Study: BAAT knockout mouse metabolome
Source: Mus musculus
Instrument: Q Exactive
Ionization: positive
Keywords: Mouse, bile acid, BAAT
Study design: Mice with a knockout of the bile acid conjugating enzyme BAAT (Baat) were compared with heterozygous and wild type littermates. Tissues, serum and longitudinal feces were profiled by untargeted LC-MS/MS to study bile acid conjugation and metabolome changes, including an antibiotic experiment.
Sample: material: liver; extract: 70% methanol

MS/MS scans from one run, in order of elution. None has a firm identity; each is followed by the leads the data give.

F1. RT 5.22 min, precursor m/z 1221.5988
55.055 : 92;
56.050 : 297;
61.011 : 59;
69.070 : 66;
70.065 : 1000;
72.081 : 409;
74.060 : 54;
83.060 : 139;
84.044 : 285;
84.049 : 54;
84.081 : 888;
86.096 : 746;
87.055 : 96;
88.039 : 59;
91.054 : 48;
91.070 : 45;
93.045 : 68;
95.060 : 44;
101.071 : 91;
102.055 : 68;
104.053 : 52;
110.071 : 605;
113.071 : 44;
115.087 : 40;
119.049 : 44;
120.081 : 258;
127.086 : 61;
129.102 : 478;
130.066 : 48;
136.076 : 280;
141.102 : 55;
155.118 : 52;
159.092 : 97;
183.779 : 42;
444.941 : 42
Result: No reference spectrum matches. Formula: undetermined. By mass alone: 159.092 C10H11N2+, 155.118 C8H15N2O+, 136.076 C8H10NO+, 110.071 C5H8N3+, 102.055 C4H8NO2+, 101.071 C4H9N2O+, 93.045 C5H5N2+, 88.039 C3H6NO2+, 87.055 C3H7N2O+, 86.096 C5H12N+, 84.081 C5H10N+, 84.044 C4H6NO+, 83.060 C4H7N2+, 74.060 C3H8NO+, 72.081 C4H10N+, 70.065 C4H8N+, 69.070 C5H9+, 56.050 C3H6N+, 55.055 C4H7+.

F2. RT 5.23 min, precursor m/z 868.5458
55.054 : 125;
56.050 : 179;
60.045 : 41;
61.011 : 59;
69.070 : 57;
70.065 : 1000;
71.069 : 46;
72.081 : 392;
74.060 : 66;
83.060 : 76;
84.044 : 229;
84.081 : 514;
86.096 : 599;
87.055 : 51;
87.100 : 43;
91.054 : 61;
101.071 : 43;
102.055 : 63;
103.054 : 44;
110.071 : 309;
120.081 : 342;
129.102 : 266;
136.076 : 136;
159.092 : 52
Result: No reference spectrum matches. Formula: undetermined. By mass alone: 159.092 C10H11N2+, 136.076 C8H10NO+, 110.071 C5H8N3+, 102.055 C4H8NO2+, 91.054 C7H7+, 87.055 C3H7N2O+, 86.096 C5H12N+, 84.081 C5H10N+, 84.044 C4H6NO+, 83.060 C4H7N2+, 74.060 C3H8NO+, 72.081 C4H10N+, 70.065 C4H8N+, 69.070 C5H9+, 56.050 C3H6N+, 55.054 C4H7+.

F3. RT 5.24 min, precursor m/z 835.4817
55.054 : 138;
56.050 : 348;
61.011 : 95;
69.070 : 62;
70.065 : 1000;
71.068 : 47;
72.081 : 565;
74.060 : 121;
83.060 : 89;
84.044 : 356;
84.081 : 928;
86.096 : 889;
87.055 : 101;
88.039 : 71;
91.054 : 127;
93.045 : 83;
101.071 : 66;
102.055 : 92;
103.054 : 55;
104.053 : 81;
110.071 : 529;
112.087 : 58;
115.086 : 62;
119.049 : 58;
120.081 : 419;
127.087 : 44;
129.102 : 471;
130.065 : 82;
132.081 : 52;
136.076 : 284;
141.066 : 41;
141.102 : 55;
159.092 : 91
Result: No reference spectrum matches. Formula: undetermined. By mass alone: 159.092 C10H11N2+, 141.102 C7H13N2O+, 136.076 C8H10NO+, 132.081 C9H10N+, 130.065 C9H8N+, 115.086 C5H11N2O+, 112.087 C5H10N3+, 110.071 C5H8N3+, 103.054 C8H7+, 102.055 C4H8NO2+, 101.071 C4H9N2O+, 93.045 C5H5N2+, 91.054 C7H7+, 88.039 C3H6NO2+, 87.055 C3H7N2O+, 86.096 C5H12N+, 84.081 C5H10N+, 84.044 C4H6NO+, 83.060 C4H7N2+, 74.060 C3H8NO+, 72.081 C4H10N+, 70.065 C4H8N+, 69.070 C5H9+, 56.050 C3H6N+, 55.054 C4H7+.

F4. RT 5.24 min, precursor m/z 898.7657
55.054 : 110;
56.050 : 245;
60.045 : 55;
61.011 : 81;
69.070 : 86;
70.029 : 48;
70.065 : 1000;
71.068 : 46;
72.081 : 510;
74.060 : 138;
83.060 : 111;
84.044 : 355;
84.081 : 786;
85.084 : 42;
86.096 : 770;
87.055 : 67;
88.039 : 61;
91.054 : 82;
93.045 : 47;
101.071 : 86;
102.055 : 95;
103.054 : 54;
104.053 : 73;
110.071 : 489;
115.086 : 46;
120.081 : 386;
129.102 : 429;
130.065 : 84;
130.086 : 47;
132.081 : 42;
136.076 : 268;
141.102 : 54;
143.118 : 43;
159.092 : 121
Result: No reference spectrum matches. Formula: undetermined. By mass alone: 159.092 C10H11N2+, 141.102 C7H13N2O+, 136.076 C8H10NO+, 130.065 C9H8N+, 110.071 C5H8N3+, 103.054 C8H7+, 102.055 C4H8NO2+, 101.071 C4H9N2O+, 91.054 C7H7+, 88.039 C3H6NO2+, 87.055 C3H7N2O+, 86.096 C5H12N+, 84.081 C5H10N+, 84.044 C4H6NO+, 83.060 C4H7N2+, 74.060 C3H8NO+, 72.081 C4H10N+, 70.065 C4H8N+, 69.070 C5H9+, 60.045 C2H6NO+, 56.050 C3H6N+, 55.054 C4H7+.

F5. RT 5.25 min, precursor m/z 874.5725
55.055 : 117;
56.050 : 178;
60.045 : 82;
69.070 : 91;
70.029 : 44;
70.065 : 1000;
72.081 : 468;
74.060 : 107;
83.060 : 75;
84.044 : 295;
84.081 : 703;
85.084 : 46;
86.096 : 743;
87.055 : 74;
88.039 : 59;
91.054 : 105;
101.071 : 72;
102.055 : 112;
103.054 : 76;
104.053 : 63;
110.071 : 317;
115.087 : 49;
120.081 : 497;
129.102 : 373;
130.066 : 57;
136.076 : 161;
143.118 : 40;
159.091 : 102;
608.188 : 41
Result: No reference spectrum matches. Formula: undetermined. By mass alone: 159.091 C10H11N2+, 136.076 C8H10NO+, 130.066 C9H8N+, 110.071 C5H8N3+, 103.054 C8H7+, 102.055 C4H8NO2+, 101.071 C4H9N2O+, 91.054 C7H7+, 88.039 C3H6NO2+, 87.055 C3H7N2O+, 86.096 C5H12N+, 84.081 C5H10N+, 84.044 C4H6NO+, 83.060 C4H7N2+, 74.060 C3H8NO+, 72.081 C4H10N+, 70.065 C4H8N+, 69.070 C5H9+, 60.045 C2H6NO+, 56.050 C3H6N+, 55.055 C4H7+.

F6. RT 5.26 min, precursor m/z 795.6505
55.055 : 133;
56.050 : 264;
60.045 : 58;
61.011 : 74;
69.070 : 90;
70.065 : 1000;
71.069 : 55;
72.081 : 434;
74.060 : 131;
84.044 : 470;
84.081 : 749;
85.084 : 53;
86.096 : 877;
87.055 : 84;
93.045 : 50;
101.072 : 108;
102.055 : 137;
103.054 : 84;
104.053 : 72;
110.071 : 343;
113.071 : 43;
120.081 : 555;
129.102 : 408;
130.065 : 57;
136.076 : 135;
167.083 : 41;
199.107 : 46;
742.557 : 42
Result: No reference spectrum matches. Formula: undetermined. By mass alone: 136.076 C8H10NO+, 130.065 C9H8N+, 110.071 C5H8N3+, 103.054 C8H7+, 102.055 C4H8NO2+, 87.055 C3H7N2O+, 86.096 C5H12N+, 84.081 C5H10N+, 84.044 C4H6NO+, 74.060 C3H8NO+, 72.081 C4H10N+, 70.065 C4H8N+, 69.070 C5H9+, 60.045 C2H6NO+, 56.050 C3H6N+, 55.055 C4H7+.

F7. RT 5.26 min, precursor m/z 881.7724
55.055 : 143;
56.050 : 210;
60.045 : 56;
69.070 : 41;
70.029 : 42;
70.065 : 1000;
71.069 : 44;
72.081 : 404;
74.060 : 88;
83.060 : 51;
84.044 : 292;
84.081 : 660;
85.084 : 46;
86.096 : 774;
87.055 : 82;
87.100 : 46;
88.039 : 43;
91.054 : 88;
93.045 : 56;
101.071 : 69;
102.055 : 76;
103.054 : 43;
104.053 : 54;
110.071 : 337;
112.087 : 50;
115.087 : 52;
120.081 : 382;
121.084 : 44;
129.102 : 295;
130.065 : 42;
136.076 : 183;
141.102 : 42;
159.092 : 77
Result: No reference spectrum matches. Formula: undetermined. By mass alone: 159.092 C10H11N2+, 136.076 C8H10NO+, 115.087 C5H11N2O+, 110.071 C5H8N3+, 102.055 C4H8NO2+, 101.071 C4H9N2O+, 93.045 C5H5N2+, 91.054 C7H7+, 87.055 C3H7N2O+, 86.096 C5H12N+, 84.081 C5H10N+, 84.044 C4H6NO+, 83.060 C4H7N2+, 74.060 C3H8NO+, 72.081 C4H10N+, 70.065 C4H8N+, 60.045 C2H6NO+, 56.050 C3H6N+, 55.055 C4H7+.

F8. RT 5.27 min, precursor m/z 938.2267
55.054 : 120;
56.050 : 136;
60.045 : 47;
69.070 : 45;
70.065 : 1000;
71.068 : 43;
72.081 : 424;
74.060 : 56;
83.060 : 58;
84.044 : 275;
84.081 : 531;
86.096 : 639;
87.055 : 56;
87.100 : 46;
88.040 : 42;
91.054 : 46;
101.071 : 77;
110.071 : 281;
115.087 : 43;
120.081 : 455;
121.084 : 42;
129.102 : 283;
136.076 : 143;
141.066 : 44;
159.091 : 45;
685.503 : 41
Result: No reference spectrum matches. Formula: undetermined. By mass alone: 136.076 C8H10NO+, 110.071 C5H8N3+, 101.071 C4H9N2O+, 87.055 C3H7N2O+, 86.096 C5H12N+, 84.081 C5H10N+, 84.044 C4H6NO+, 83.060 C4H7N2+, 74.060 C3H8NO+, 72.081 C4H10N+, 70.065 C4H8N+, 56.050 C3H6N+, 55.054 C4H7+.

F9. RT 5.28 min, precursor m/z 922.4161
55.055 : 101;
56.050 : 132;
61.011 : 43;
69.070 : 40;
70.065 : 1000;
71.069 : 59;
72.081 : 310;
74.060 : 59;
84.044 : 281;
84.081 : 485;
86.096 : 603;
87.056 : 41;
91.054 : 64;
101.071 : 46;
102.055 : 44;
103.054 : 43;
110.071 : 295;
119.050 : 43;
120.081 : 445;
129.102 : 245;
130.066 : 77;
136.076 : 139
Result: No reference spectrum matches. Formula: undetermined. By mass alone: 136.076 C8H10NO+, 130.066 C9H8N+, 110.071 C5H8N3+, 91.054 C7H7+, 86.096 C5H12N+, 84.081 C5H10N+, 84.044 C4H6NO+, 74.060 C3H8NO+, 72.081 C4H10N+, 70.065 C4H8N+, 56.050 C3H6N+, 55.055 C4H7+.

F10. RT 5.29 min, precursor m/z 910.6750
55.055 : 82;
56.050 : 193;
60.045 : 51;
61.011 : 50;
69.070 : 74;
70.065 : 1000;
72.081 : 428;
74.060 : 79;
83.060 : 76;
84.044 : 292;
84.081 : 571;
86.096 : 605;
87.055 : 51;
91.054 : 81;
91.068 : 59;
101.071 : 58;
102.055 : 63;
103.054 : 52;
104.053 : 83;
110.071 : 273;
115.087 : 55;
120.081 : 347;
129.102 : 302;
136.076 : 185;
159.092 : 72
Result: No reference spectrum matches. Formula: undetermined. By mass alone: 159.092 C10H11N2+, 136.076 C8H10NO+, 115.087 C5H11N2O+, 110.071 C5H8N3+, 103.054 C8H7+, 102.055 C4H8NO2+, 101.071 C4H9N2O+, 91.054 C7H7+, 87.055 C3H7N2O+, 86.096 C5H12N+, 84.081 C5H10N+, 84.044 C4H6NO+, 83.060 C4H7N2+, 74.060 C3H8NO+, 72.081 C4H10N+, 70.065 C4H8N+, 69.070 C5H9+, 60.045 C2H6NO+, 56.050 C3H6N+, 55.055 C4H7+.

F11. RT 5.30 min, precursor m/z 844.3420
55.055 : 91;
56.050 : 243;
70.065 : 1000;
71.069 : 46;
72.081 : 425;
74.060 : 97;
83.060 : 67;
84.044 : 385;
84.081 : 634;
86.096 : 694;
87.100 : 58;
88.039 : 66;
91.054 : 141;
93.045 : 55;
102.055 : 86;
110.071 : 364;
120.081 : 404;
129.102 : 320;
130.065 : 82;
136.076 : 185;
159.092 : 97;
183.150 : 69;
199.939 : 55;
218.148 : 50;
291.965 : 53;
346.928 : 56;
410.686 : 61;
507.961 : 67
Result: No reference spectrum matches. Formula: undetermined. By mass alone: 159.092 C10H11N2+, 136.076 C8H10NO+, 130.065 C9H8N+, 110.071 C5H8N3+, 102.055 C4H8NO2+, 93.045 C5H5N2+, 91.054 C7H7+, 88.039 C3H6NO2+, 86.096 C5H12N+, 84.081 C5H10N+, 84.044 C4H6NO+, 83.060 C4H7N2+, 74.060 C3H8NO+, 72.081 C4H10N+, 70.065 C4H8N+, 56.050 C3H6N+, 55.055 C4H7+.

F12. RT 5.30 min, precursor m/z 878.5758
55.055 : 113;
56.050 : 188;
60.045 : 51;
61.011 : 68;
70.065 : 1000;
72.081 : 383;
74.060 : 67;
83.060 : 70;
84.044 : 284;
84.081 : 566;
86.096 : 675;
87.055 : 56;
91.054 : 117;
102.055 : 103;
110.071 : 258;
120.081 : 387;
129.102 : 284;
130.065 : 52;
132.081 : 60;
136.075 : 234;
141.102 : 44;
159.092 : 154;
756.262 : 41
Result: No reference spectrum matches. Formula: undetermined. By mass alone: 159.092 C10H11N2+, 136.075 C8H10NO+, 132.081 C9H10N+, 130.065 C9H8N+, 110.071 C5H8N3+, 102.055 C4H8NO2+, 91.054 C7H7+, 87.055 C3H7N2O+, 86.096 C5H12N+, 84.081 C5H10N+, 84.044 C4H6NO+, 83.060 C4H7N2+, 74.060 C3H8NO+, 72.081 C4H10N+, 70.065 C4H8N+, 60.045 C2H6NO+, 56.050 C3H6N+, 55.055 C4H7+.

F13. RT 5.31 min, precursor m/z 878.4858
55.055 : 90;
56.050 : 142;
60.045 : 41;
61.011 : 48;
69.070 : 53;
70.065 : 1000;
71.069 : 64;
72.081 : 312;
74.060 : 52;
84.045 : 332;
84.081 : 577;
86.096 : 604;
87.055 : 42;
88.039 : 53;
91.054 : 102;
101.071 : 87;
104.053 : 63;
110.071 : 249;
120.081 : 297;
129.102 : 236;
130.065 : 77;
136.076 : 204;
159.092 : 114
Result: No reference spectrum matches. Formula: undetermined. By mass alone: 159.092 C10H11N2+, 136.076 C8H10NO+, 130.065 C9H8N+, 110.071 C5H8N3+, 101.071 C4H9N2O+, 91.054 C7H7+, 88.039 C3H6NO2+, 86.096 C5H12N+, 84.081 C5H10N+, 84.045 C4H6NO+, 74.060 C3H8NO+, 72.081 C4H10N+, 70.065 C4H8N+, 69.070 C5H9+, 56.050 C3H6N+, 55.055 C4H7+.

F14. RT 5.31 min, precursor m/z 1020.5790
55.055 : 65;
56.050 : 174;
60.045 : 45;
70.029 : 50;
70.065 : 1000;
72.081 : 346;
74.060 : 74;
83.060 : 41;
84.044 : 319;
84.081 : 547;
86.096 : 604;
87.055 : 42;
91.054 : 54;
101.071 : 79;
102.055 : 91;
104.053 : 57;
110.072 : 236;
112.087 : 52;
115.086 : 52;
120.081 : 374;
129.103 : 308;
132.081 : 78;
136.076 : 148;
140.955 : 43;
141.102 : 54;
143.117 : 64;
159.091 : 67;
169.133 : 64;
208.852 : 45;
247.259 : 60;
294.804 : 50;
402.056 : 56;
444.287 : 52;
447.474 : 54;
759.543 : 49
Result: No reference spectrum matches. Formula: undetermined. By mass alone: 169.133 C9H17N2O+, 159.091 C10H11N2+, 141.102 C7H13N2O+, 136.076 C8H10NO+, 132.081 C9H10N+, 115.086 C5H11N2O+, 112.087 C5H10N3+, 110.072 C5H8N3+, 102.055 C4H8NO2+, 101.071 C4H9N2O+, 91.054 C7H7+, 86.096 C5H12N+, 84.081 C5H10N+, 84.044 C4H6NO+, 74.060 C3H8NO+, 72.081 C4H10N+, 70.065 C4H8N+, 70.029 C3H4NO+, 56.050 C3H6N+, 55.055 C4H7+.

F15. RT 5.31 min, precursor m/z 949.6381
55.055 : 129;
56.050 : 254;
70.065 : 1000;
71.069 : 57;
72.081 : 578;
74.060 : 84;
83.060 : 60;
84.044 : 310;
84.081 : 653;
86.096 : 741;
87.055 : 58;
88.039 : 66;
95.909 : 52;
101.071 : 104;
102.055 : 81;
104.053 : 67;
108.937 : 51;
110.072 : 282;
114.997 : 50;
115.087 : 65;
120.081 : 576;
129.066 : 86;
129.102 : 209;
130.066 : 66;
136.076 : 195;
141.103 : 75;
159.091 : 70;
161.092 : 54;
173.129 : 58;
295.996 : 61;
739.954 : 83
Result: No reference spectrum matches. Formula: undetermined. By mass alone: 161.092 C6H13N2O3+, 159.091 C10H11N2+, 141.103 C7H13N2O+, 136.076 C8H10NO+, 130.066 C9H8N+, 129.066 C5H9N2O2+, 115.087 C5H11N2O+, 110.072 C5H8N3+, 102.055 C4H8NO2+, 101.071 C4H9N2O+, 88.039 C3H6NO2+, 87.055 C3H7N2O+, 86.096 C5H12N+, 84.081 C5H10N+, 84.044 C4H6NO+, 83.060 C4H7N2+, 74.060 C3H8NO+, 72.081 C4H10N+, 70.065 C4H8N+, 56.050 C3H6N+, 55.055 C4H7+.

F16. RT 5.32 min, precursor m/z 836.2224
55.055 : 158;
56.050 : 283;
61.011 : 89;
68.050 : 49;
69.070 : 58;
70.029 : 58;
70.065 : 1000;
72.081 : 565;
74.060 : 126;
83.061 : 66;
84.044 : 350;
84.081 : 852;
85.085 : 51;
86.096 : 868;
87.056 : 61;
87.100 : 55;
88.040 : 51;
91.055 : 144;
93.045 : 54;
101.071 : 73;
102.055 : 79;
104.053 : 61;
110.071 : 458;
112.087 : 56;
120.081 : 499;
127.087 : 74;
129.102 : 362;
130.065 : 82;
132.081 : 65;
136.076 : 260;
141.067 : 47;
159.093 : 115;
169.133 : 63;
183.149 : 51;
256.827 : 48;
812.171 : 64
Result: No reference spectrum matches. Formula: undetermined. By mass alone: 136.076 C8H10NO+, 132.081 C9H10N+, 130.065 C9H8N+, 112.087 C5H10N3+, 110.071 C5H8N3+, 102.055 C4H8NO2+, 101.071 C4H9N2O+, 93.045 C5H5N2+, 91.055 C7H7+, 88.040 C3H6NO2+, 87.056 C3H7N2O+, 86.096 C5H12N+, 84.081 C5H10N+, 84.044 C4H6NO+, 83.061 C4H7N2+, 74.060 C3H8NO+, 72.081 C4H10N+, 70.065 C4H8N+, 70.029 C3H4NO+, 69.070 C5H9+, 56.050 C3H6N+, 55.055 C4H7+.
